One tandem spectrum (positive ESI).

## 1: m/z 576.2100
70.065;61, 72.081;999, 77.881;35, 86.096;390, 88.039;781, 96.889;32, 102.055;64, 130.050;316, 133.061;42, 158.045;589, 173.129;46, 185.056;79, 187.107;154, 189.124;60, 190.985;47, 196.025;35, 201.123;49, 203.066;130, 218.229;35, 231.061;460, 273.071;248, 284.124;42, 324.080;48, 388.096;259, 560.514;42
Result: By mass alone: 88.039 C3H6NO2+, 86.096 C5H12N+, 72.081 C4H10N+. tR 1.3 min.

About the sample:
Source given for the study: environmental samples
Instrument: Q Exactive
Preparation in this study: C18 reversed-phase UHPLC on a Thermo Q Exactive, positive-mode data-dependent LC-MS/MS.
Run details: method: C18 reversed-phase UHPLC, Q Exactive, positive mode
Dataset: EMP 500 Metabolomics
Keywords: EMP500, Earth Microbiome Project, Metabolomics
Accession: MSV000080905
